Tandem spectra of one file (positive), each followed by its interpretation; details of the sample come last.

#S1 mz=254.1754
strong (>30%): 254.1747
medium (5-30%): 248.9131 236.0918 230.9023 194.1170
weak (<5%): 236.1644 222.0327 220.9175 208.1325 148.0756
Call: Ion formula probably C14H24NO3+. It comes off at 1.0 min.

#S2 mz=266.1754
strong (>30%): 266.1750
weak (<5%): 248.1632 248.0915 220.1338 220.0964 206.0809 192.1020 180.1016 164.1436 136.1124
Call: Likely formula C15H23NO3 ([M+H]+, ion C15H24NO3+). Estimated probability 0.82. It comes off at 1.1 min.
Peak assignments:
- 266.1750 = C15H24NO3+ precursor
- 220.1338 = C13H18NO2+ loss of C2H6O
- 192.1020 = C11H14NO2+ loss of C4H10O
- 180.1016 = C10H14NO2+ loss of C5H10O
- 164.1436 = C11H18N+
- 136.1124 = C9H14N+

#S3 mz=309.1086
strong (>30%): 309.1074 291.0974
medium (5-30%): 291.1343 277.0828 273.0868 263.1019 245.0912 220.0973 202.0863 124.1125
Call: Likely formula C14H16N2O6 ([M+H]+, ion C14H17N2O6+). It comes off at 1.1 min.

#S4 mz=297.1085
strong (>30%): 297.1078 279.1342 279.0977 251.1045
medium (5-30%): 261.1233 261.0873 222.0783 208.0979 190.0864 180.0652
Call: Likely formula C13H16N2O6 ([M+H]+, ion C13H17N2O6+). Estimated probability 0.75. It comes off at 1.1 min.
Peak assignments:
- 297.1078 = C13H17N2O6+ precursor
- 279.0977 = C13H15N2O5+ loss of H2O
- 261.0873 = C13H13N2O4+ loss of 2 H2O
- 208.0979 = C11H14NO3+ loss of C2H3NO3
- 190.0864 = C11H12NO2+
- 180.0652 = C9H10NO3+
Ranked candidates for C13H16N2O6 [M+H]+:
- O=C(O)CCCN=CC=C1C=C(C(=O)O)NC(C(=O)O)C1: 0.13
- O=C(O)CCC(N=CC=C1C=C(C(=O)O)NCC1)C(=O)O: 0.04
- Cc1ncc(CO)c(C=NC(CCC(=O)O)C(=O)O)c1O: 0.04
- not listed: 0.79

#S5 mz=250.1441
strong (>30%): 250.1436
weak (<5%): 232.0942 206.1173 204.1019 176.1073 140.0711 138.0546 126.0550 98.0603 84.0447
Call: Composition C14H20NO3+; not identified further. Estimated probability 0.99. It comes off at 1.0 min.
Peak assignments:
- 250.1436 = C14H20NO3+ precursor
- 206.1173 = C12H16NO2+ loss of C2H4O
- 204.1019 = C12H14NO2+ loss of C2H6O
- 176.1073 = C11H14NO+ loss of C3H6O2
- 140.0711 = C7H10NO2+
- 138.0546 = C7H8NO2+
- 126.0550 = C6H8NO2+
- 98.0603 = C5H8NO+
- 84.0447 = C4H6NO+

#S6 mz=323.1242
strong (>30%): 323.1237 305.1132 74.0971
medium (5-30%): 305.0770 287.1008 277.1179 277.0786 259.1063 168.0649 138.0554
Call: Composition C15H19N2O6+; not identified further. A better scan would help confirm this. Estimated probability 0.96. It comes off at 1.1 min.
Peak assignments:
- 323.1237 = C15H19N2O6+ precursor
- 305.1132 = C15H17N2O5+ loss of H2O
- 259.1063 = C11H17NO6+•
- 138.0554 = C7H8NO2+
- 74.0971 = C4H12N+

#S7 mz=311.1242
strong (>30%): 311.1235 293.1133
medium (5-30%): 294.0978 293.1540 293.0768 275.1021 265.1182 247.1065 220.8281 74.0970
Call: Likely formula C14H18N2O6 ([M+H]+, ion C14H19N2O6+). Likely class: Carboxylic acids and derivatives. Estimated probability 0.88. It comes off at 1.0 min.
Peak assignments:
- 311.1235 = C14H19N2O6+ precursor
- 294.0978 = C14H16NO6+ loss of NH3
- 293.1133 = C14H17N2O5+ loss of H2O
- 265.1182 = C13H17N2O4+ loss of CH2O2
- 74.0970 = C4H12N+

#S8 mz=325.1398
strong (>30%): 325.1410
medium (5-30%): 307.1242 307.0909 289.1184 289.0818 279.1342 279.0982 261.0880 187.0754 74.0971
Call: Ion formula probably C15H21N2O6+. Estimated probability 0.59. It comes off at 1.1 min.
Peak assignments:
- 325.1410 = C15H21N2O6+ precursor
- 289.1184 = C15H17N2O4+ loss of 2 H2O
- 279.1342 = C14H19N2O4+ loss of CH2O2
- 279.0982 = C13H15N2O5+ loss of C2H6O
- 261.0880 = C13H13N2O4+ loss of C2H8O2
- 187.0754 = C12H11O2+
- 74.0971 = C4H12N+
Ranked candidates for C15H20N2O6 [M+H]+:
- CCOC(=O)N(C)CCc1cc2c(c(OC)c1C=NO)OCO2: 0.19
- not listed: 0.81

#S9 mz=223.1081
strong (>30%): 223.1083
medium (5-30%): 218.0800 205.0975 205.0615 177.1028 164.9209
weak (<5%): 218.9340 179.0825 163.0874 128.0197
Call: Ion formula probably C11H15N2O3+. Estimated probability 0.80. It comes off at 1.1 min.
Peak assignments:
- 223.1083 = C11H15N2O3+ precursor
- 205.0975 = C11H13N2O2+ loss of H2O
- 179.0825 = C9H11N2O2+ loss of C2H4O
- 177.1028 = C10H13N2O+ loss of CH2O2
- 163.0874 = C9H11N2O+ loss of C2H4O2

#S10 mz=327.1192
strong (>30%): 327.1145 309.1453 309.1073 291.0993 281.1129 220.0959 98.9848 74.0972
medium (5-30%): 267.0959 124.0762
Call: Composition C14H19N2O7+; not identified further. A better scan would help confirm this. It comes off at 1.1 min.

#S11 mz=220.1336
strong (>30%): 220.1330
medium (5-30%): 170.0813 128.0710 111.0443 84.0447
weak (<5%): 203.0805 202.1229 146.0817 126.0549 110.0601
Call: Likely formula C13H17NO2 ([M+H]+, ion C13H18NO2+). Estimated probability 0.79. It comes off at 1.1 min.
Peak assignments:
- 220.1330 = C13H18NO2+ precursor
- 202.1229 = C13H16NO+ loss of H2O
- 128.0710 = C6H10NO2+ loss of C7H8
- 126.0549 = C6H8NO2+ loss of C7H10
- 111.0443 = C6H7O2+
- 110.0601 = C6H8NO+
- 84.0447 = C4H6NO+

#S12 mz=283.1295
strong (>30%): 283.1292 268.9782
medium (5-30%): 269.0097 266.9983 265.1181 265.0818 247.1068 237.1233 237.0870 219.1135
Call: Ion formula probably C13H19N2O5+. This ion alone may not settle the call. It comes off at 1.0 min.

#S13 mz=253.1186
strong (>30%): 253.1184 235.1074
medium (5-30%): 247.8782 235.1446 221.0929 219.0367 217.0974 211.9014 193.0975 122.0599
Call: Composition C12H17N2O4+; not identified further. It comes off at 1.1 min.

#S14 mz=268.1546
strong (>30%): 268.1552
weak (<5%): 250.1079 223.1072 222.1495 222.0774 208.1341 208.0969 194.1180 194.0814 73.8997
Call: Likely formula C14H21NO4 ([M+H]+, ion C14H22NO4+). Estimated probability 0.83. It comes off at 1.1 min.
Peak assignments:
- 268.1552 = C14H22NO4+ precursor
- 222.1495 = C13H20NO2+ loss of CH2O2
- 208.1341 = C12H18NO2+ loss of C2H4O2
- 208.0969 = C11H14NO3+ loss of C3H8O
- 194.1180 = C11H16NO2+ loss of C3H6O2
- 194.0814 = C10H12NO3+ loss of C4H10O
Ranked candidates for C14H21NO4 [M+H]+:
- 3,5-diethoxycarbonyl-1,4-dihydrocollidine, CCOC(=O)C1=C(C)NC(C)=C(C(=O)OCC)C1C: 0.32
- Aspersitin, CCC(C)C(=O)C1=C(N)C(C)(O)C(=O)C(C)=C1OC: 0.04
- COC(=O)CCC(=NC(C)C)C1=C(O)CCCC1=O: 0.04
- not listed: 0.60

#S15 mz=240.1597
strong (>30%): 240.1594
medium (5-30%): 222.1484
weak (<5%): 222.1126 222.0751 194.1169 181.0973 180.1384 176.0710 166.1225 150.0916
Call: Composition C13H22NO3+; not identified further. It comes off at 1.0 min.

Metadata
Source given for the study: environmental samples
MS platform: Q Exactive HF
Preparation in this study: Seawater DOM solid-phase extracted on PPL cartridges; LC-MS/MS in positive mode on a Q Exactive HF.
Setting: ocean cast 12
Material: seawater dissolved organic matter
Extract: PPL solid-phase extraction
Method: LC-MS/MS positive mode, Q Exactive HF
Dataset: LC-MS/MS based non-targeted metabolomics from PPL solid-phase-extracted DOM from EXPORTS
